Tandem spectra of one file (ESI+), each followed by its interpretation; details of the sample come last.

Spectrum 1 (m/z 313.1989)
{"peaks": {"149.059": [1.00, "C9H9O2+ (loss of C8H20O3)"], "105.033": [0.34, "C7H5O+"], "193.160": 0.21, "150.064": 0.18, "125.094": [0.13, "C8H13O+ (loss of C9H16O4)"], "209.118": [0.12, "C12H17O3+ (loss of C5H12O2)"], "293.212": 0.12, "275.198": 0.11, "211.170": [0.10, "C13H23O2+ (loss of C4H6O3)"], "189.160": 0.09, "199.148": [0.09, "C15H19+ (loss of C2H10O5)"], "143.081": 0.09, "151.111": [0.09, "C10H15O+ (loss of C7H14O4)"], "292.697": 0.09, "294.221": 0.09, "111.084": 0.08, "217.099": 0.08, "137.093": 0.08, "147.118": 0.08, "205.152": 0.08, "211.120": 0.08, "235.208": 0.08}}
ID: [M+H]+ of C17H28O5; best candidate, uncertain: Arteether, CCOC1OC2OC3(C)CCC4C(C)CCC(C1C)C24OO3. This scan alone may not settle the call. tR 229 s.
Chance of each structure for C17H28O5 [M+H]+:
- Arteether, CCOC1OC2OC3(C)CCC4C(C)CCC(C1C)C24OO3: 52%
- not listed: 48%

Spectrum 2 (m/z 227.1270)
{"peaks": {"227.126": [1.00, "C12H19O4+ (precursor)"], "163.110": [0.85, "C11H15O+ (loss of CH2O2 + H2O)"], "209.116": [0.52, "C12H17O3+ (loss of H2O)"], "135.115": [0.38, "C10H15+ (loss of C2H4O4)"], "181.122": [0.38, "C11H17O2+ (loss of CH2O2)"], "149.059": [0.33, "C9H9O2+ (loss of C3H10O2)"], "145.100": [0.32, "C11H13+ (loss of CH6O4)"], "105.035": [0.21, "C7H5O+ (loss of C5H14O3)"], "150.056": 0.17, "164.115": 0.17, "95.086": [0.15, "C7H11+ (loss of C5H8O4)"], "105.068": [0.14, "C8H9+ (loss of C4H10O4)"], "125.061": [0.14, "C7H9O2+ (loss of C5H10O2)"], "107.086": [0.14, "C8H11+ (loss of C4H8O4)"], "211.098": [0.14, "C11H15O4+ (loss of CH4)"], "136.122": 0.13, "123.076": 0.13, "153.094": 0.13, "119.085": [0.12, "C9H11+ (loss of C3H8O4)"], "109.099": [0.12, "C8H13+ (loss of C4H6O4)"], "210.120": 0.12, "127.070": 0.11}}
ID: C12H19O4+; most likely C12H18O4 as [M+H]+. No structure assigned. tR 218 s.

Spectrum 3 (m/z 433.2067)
{"peaks": {"433.206": [1.00, "C20H33O10+ (precursor)"], "155.069": [0.18, "C8H11O3+"], "227.126": [0.10, "C12H19O4+"], "389.179": [0.09, "C18H29O9+ (loss of C2H4O)"], "111.043": [0.08, "C6H7O2+"], "217.104": [0.07, "C10H17O5+"], "401.215": 0.07, "413.214": 0.05, "173.081": [0.04, "C8H13O4+"], "245.139": [0.03, "C12H21O5+ (loss of C8H12O5)"], "213.113": [0.03, "C11H17O4+"], "113.058": [0.03, "C6H9O2+"], "383.200": 0.03, "137.055": 0.02, "127.074": [0.02, "C7H11O2+"], "345.153": [0.02, "C16H25O8+ (loss of C4H8O2)"], "243.122": [0.02, "C12H19O5+ (loss of C8H14O5)"], "390.181": 0.02, "261.136": 0.02, "125.093": 0.02, "156.073": 0.01, "261.102": 0.01}}
ID: C20H33O10+; most likely C20H32O10 as [M+H]+. No structure assigned. tR 244 s.
Chance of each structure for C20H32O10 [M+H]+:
- 1,4,7,14,17,20-hexaoxacyclohexacosane-8,13,21,26-tetrone, O=C1CCCCC(=O)OCCOCCOC(=O)CCCCC(=O)OCCOCCO1: 49%
- not listed: 51%

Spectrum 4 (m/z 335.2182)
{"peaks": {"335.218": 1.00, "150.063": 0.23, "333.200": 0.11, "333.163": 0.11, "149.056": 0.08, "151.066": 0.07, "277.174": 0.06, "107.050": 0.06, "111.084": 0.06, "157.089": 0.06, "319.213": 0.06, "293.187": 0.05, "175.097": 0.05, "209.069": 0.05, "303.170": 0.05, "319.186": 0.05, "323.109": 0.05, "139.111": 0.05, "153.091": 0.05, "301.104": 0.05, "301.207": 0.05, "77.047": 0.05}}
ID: Ion formula probably C20H31O4+. This scan alone may not settle the call. tR 232 s.

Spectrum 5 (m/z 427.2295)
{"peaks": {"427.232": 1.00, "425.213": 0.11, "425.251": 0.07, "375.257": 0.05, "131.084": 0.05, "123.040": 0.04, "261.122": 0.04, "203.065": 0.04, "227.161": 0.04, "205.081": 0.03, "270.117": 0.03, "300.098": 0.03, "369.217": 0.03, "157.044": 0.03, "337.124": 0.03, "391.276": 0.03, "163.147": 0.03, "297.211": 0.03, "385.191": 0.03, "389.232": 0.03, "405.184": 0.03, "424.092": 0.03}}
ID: The ion is C20H36NaO8+. Another ion of the same compound would help confirm this. tR 248 s.

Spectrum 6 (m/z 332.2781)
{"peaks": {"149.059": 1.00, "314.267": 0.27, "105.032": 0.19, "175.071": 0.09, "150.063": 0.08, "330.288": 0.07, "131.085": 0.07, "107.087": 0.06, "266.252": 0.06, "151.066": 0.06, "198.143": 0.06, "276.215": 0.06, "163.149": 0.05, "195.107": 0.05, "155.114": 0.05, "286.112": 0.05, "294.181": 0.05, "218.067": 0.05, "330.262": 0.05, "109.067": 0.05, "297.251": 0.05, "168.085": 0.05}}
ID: Ion formula probably C18H38NO4+. Another ion of the same compound would help confirm this. tR 252 s.

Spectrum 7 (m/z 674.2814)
{"peaks": {"181.048": [1.00, "C9H9O4+"], "343.100": [0.64, "C15H19O9+"], "315.160": 0.26, "182.052": 0.26, "365.134": 0.22, "107.046": 0.19, "149.098": 0.19, "149.056": 0.18, "163.074": [0.16, "C10H11O2+"], "123.077": 0.12, "209.135": [0.12, "C9H21O5+"], "105.070": [0.11, "C8H9+"], "526.316": 0.11, "133.099": [0.11, "C10H13+"], "147.119": 0.11, "171.109": 0.11, "337.205": 0.10, "345.110": [0.10, "C22H17O4+"], "335.179": [0.10, "C26H23+"], "343.156": 0.09, "361.208": 0.09, "431.206": 0.09}}
ID: Ion formula probably C34H44NO13+. This scan alone may not settle the call. tR 220 s.

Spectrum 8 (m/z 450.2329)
{"peaks": {"433.205": [1.00, "C20H33O10+ (loss of NH3)"], "434.208": 0.19, "155.069": [0.10, "C8H11O3+"], "450.234": [0.08, "C20H36NO10+ (precursor)"], "413.216": 0.07, "111.044": [0.05, "C6H7O2+"], "113.060": [0.04, "C6H9O2+"], "435.212": 0.04, "227.125": 0.04, "389.181": 0.04, "414.217": 0.03, "173.082": 0.03, "261.111": 0.02, "335.182": 0.02, "417.225": 0.02, "156.071": 0.02, "404.143": 0.02, "127.073": 0.02, "309.059": 0.02, "331.160": 0.02, "187.101": 0.02, "119.083": 0.01}}
ID: [M+NH4]+ of C20H32O10; best candidate, uncertain: 1,4,7,14,17,20-hexaoxacyclohexacosane-8,13,21,26-tetrone, O=C1CCCCC(=O)OCCOCCOC(=O)CCCCC(=O)OCCOCCO1. tR 244 s.
Chance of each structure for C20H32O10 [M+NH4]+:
- 1,4,7,14,17,20-hexaoxacyclohexacosane-8,13,21,26-tetrone, O=C1CCCCC(=O)OCCOCCOC(=O)CCCCC(=O)OCCOCCO1: 51%
- C1COC2COC3C(COC23)OCCOCCOC2COC3C(COC23)OCCO1: 9%
- not listed: 40%

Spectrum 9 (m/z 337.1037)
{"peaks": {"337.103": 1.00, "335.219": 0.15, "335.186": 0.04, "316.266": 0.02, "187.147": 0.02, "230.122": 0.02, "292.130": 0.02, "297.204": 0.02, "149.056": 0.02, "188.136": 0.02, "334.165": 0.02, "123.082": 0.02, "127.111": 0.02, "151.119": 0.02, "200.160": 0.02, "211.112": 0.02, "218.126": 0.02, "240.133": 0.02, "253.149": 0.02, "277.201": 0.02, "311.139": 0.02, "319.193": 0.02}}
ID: The ion is C18H18NaO5+. Another ion of the same compound would help confirm this. tR 251 s.

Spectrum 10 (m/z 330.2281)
{"peaks": {"149.058": [1.00, "C9H9O2+ (loss of C8H23NO3)"], "295.189": [0.62, "C17H27O4+ (loss of H2O + NH3)"], "209.117": 0.37, "105.032": [0.14, "C7H5O+"], "296.190": 0.14, "277.179": [0.11, "C17H25O3+ (loss of 2 H2O + NH3)"], "150.062": 0.08, "155.110": 0.07, "183.135": [0.07, "C11H19O2+ (loss of C6H13NO3)"], "210.117": 0.06, "197.116": [0.06, "C11H17O3+ (loss of C6H15NO2)"], "293.181": 0.06, "125.058": [0.05, "C7H9O2+"], "161.128": 0.05, "278.180": 0.05, "156.114": 0.05, "281.073": 0.05, "97.067": 0.05, "212.043": 0.05, "212.075": 0.04, "276.202": 0.04, "297.195": 0.04}}
ID: Ion formula probably C17H32NO5+. tR 228 s.

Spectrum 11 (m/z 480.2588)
{"peaks": {"283.168": [1.00, "C19H23O2+ (loss of C6H15NO6)"], "107.048": [0.33, "C7H7O+"], "284.169": 0.22, "189.127": [0.19, "C13H17O+"], "283.124": 0.09, "285.175": 0.08, "349.184": [0.08, "C16H29O8+ (loss of C9H9N)"], "305.156": [0.05, "C14H25O7+ (loss of C11H13NO)"], "307.169": 0.05, "192.138": [0.05, "C12H18NO+"], "267.015": [0.05, "C11H7O8+"], "108.061": 0.05, "180.085": [0.05, "C6H14NO5+"], "214.115": 0.05, "272.110": [0.05, "C12H18NO6+"], "379.255": 0.05, "122.084": 0.05, "350.179": [0.05, "C15H28NO8+ (loss of C10H10)"], "391.219": 0.05, "401.223": 0.05, "443.256": 0.05, "144.112": 0.04}}
ID: [M+NH4]+ of C25H34O8; a weak lead is OCC1OC(OC(CCCCc2ccc(O)cc2)CCc2ccc(O)cc2)C(O)C(O)C1O or something close to it. tR 219 s.
Chance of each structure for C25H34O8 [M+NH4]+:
- OCC1OC(OC(CCCCc2ccc(O)cc2)CCc2ccc(O)cc2)C(O)C(O)C1O: 52%
- OCC1OC(Oc2ccc(CCCCC(O)CCc3ccc(O)cc3)cc2)C(O)C(O)C1O: 4%
- not listed: 44%

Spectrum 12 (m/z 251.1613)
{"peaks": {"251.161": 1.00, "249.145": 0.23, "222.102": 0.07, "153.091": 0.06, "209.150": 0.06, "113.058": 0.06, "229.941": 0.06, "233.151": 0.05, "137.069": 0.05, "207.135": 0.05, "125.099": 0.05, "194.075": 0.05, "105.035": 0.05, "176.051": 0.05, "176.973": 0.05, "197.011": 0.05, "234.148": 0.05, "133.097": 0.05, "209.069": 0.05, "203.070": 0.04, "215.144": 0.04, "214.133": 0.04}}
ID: Ion formula probably C15H23O3+. This scan alone may not settle the call. tR 232 s.

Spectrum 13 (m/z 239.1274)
{"peaks": {"163.075": [1.00, "C10H11O2+ (loss of C3H8O2)"], "105.033": [0.52, "C7H5O+ (loss of C6H14O3)"], "164.077": 0.17, "106.035": 0.03, "91.055": 0.03, "165.078": 0.03, "177.095": 0.03, "123.042": 0.02, "195.092": 0.02, "122.005": 0.02, "191.098": 0.02, "191.180": 0.02, "188.119": 0.02, "101.063": 0.02, "155.109": 0.02, "142.979": 0.02, "167.099": 0.02, "239.124": 0.02, "143.064": 0.01, "147.089": 0.01, "154.996": 0.01, "164.111": 0.01}}
ID: C13H19O4+; most likely C13H18O4 as [M+H]+. No structure assigned. Likely class: Benzene and substituted derivatives. This scan alone may not settle the call. tR 235 s.
Chance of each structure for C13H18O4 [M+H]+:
- 1-(2-hydroxypropoxy)propan-2-yl benzoate, CC(O)COCC(C)OC(=O)c1ccccc1: 17%
- 1-(1-hydroxypropan-2-yloxy)propan-2-yl benzoate, CC(CO)OCC(C)OC(=O)c1ccccc1: 8%
- 2-(2-hydroxypropoxy)propyl benzoate, CC(O)COC(C)COC(=O)c1ccccc1: 8%
- 3-(3-hydroxypropoxy)propyl benzoate, O=C(OCCCOCCCO)c1ccccc1: 5%
- 2-(1-hydroxypropan-2-yloxy)propyl benzoate, CC(CO)OC(C)COC(=O)c1ccccc1: 4%
- not listed: 58%

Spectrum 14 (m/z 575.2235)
{"peaks": {"337.102": 1.00, "261.108": 0.33, "338.108": 0.27, "365.135": 0.09, "339.109": 0.07, "262.111": 0.07, "368.411": 0.05, "335.180": 0.05, "139.074": 0.05, "221.113": [0.04, "C11H18NaO3+"], "293.163": 0.04, "307.210": 0.04, "432.283": 0.04, "107.050": [0.04, "C7H7O+"], "351.123": [0.04, "C21H19O5+"], "470.147": 0.04, "133.065": [0.04, "C9H9O+"], "234.090": 0.04, "427.065": 0.04, "455.248": 0.04, "522.800": 0.04, "124.036": 0.04}}
ID: Ion formula probably C31H36NaO9+. tR 234 s.

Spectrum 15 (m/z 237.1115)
{"peaks": {"163.074": [1.00, "C10H11O2+ (loss of C3H6O2)"], "105.033": [0.98, "C7H5O+ (loss of C6H12O3)"], "106.038": 0.13, "195.051": 0.09, "164.079": 0.08, "203.110": 0.06, "150.995": 0.06, "169.123": 0.05, "135.040": 0.05, "175.119": 0.05, "220.106": 0.05, "234.045": 0.05, "97.063": [0.05, "C6H9O+ (loss of C7H8O3)"], "115.075": [0.04, "C6H11O2+ (loss of C7H6O2)"], "125.024": [0.04, "C6H5O3+ (loss of C7H12O)"], "195.010": 0.04, "202.168": 0.04, "204.035": 0.04, "123.086": 0.04, "162.138": 0.04, "209.124": 0.04, "229.071": 0.04}}
ID: C13H17O4+; most likely C13H16O4 as [M+H]+. No structure assigned. This scan alone may not settle the call. tR 248 s.
Chance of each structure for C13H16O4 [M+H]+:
- 3-propanoyloxypropyl benzoate, CCC(=O)OCCCOC(=O)c1ccccc1: 9%
- CC(=O)COCC(C)OC(=O)c1ccccc1 (in silico): 4%
- not listed: 87%

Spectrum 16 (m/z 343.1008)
{"peaks": {"163.075": [1.00, "C10H11O2+ (loss of C5H8O7)"], "105.033": [0.35, "C7H5O+"], "311.219": 0.12, "106.038": 0.10, "293.209": 0.10, "306.172": 0.09, "309.206": 0.08, "111.084": 0.07, "327.203": 0.07, "181.048": [0.07, "C9H9O4+ (loss of C6H10O5)"], "299.196": 0.06, "129.098": 0.06, "151.076": [0.06, "C9H11O2+ (loss of C6H8O7)"], "302.675": 0.06, "268.177": 0.06, "269.183": 0.05, "140.046": 0.05, "261.125": 0.05, "139.071": 0.05, "191.139": 0.05, "307.217": 0.05, "309.063": 0.05}}
ID: Ion formula probably C15H19O9+. This spectrum alone may not be enough to confirm it. tR 221 s.
Chance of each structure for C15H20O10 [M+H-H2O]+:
- COc1cc(C(=O)OCC2OC(O)C(O)C(O)C2O)cc(OC)c1O: 23%
- Benzoic acid + 1O, 2MeO, O-Hex, COc1cc(C(=O)OC2OC(CO)C(O)C(O)C2O)cc(OC)c1O: 4%
- not listed: 73%

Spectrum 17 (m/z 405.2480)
{"peaks": {"387.237": [1.00, "C20H35O7+ (loss of H2O)"], "245.137": [0.37, "C12H21O5+ (loss of C8H16O3)"], "217.143": [0.34, "C11H21O4+ (loss of C9H16O4)"], "369.226": [0.22, "C20H33O6+ (loss of 2 H2O)"], "227.128": [0.21, "C12H19O4+ (loss of C8H18O4)"], "388.241": 0.20, "171.101": [0.14, "C9H15O3+"], "246.139": 0.13, "370.231": 0.13, "125.095": [0.12, "C8H13O+"], "189.111": [0.10, "C9H17O4+"], "389.244": 0.08, "143.105": [0.08, "C8H15O2+"], "199.130": [0.06, "C11H19O3+"], "218.143": 0.05, "235.153": [0.05, "C11H23O5+ (loss of C9H14O3)"], "403.166": 0.05, "181.047": [0.04, "C9H9O4+"], "163.074": [0.04, "C10H11O2+"], "285.168": [0.04, "C15H25O5+ (loss of C5H12O3)"], "228.128": 0.04, "304.158": 0.03}}
ID: Ion formula probably C20H37O8+. tR 248 s.

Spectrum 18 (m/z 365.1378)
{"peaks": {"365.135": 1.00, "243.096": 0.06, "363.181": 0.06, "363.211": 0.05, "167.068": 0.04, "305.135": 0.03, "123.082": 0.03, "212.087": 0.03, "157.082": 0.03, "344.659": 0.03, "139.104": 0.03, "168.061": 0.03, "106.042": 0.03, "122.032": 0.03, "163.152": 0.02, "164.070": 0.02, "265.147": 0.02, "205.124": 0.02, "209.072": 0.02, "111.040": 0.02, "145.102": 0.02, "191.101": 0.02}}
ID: Ion formula probably C20H22NaO5+. Another ion of the same compound would help confirm this. tR 236 s.

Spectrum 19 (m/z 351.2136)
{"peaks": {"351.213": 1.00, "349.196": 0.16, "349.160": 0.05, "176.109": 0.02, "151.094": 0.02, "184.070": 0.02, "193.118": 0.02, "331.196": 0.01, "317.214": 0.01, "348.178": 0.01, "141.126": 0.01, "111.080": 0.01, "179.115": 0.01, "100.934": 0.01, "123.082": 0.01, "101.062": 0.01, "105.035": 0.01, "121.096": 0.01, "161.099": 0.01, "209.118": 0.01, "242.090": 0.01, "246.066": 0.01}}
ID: The ion is C18H32NaO5+. Another ion of the same compound would help confirm this. tR 223 s.

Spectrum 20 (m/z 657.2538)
{"peaks": {"181.048": [1.00, "C9H9O4+"], "343.101": [0.39, "C15H19O9+"], "182.051": 0.15, "344.105": 0.14, "199.059": [0.12, "C9H11O5+"], "133.064": [0.10, "C9H9O+"], "297.147": [0.10, "C19H21O3+"], "321.148": [0.10, "C21H21O3+"], "107.048": [0.08, "C7H7O+"], "149.059": [0.07, "C9H9O2+"], "339.164": [0.06, "C14H27O9+"], "261.148": [0.05, "C16H21O3+"], "325.089": [0.05, "C15H17O8+"], "177.088": 0.05, "363.159": 0.05, "157.064": [0.05, "C11H9O+"], "283.083": [0.04, "C13H15O7+"], "365.135": [0.04, "C22H21O5+"], "140.043": 0.04, "184.074": 0.04, "295.184": 0.04, "138.031": 0.04}}
ID: C34H41O13+; most likely C34H40O13 as [M+H]+. No structure assigned. tR 220 s.
Chance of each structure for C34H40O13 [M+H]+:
- COc1cc(C(=O)OCC2OC(OC(CCc3ccc(O)cc3)CC(=O)CCc3ccc(O)cc3)C(O)C(O)C2O)cc(OC)c1O (in silico): 12%
- not listed: 88%

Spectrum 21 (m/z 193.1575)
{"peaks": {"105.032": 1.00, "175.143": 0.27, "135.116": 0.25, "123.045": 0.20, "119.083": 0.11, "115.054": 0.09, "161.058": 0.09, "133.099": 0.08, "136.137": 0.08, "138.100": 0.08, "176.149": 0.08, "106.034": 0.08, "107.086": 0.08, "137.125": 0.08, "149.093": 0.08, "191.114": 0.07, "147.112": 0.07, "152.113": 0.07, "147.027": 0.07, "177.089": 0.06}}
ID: Ion formula probably C13H21O+. This scan alone may not settle the call. tR 232 s.

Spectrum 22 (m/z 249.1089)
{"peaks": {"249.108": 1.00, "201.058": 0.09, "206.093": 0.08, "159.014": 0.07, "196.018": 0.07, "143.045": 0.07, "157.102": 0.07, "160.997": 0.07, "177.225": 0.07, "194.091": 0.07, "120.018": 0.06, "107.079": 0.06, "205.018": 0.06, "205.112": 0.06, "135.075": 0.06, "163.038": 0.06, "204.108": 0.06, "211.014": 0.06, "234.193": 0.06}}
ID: The ion is C12H18NaO4+. Another ion of the same compound would help confirm this. tR 217 s.

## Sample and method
Source: Homo sapiens
Instrument: maXis
Material: skin swab
Data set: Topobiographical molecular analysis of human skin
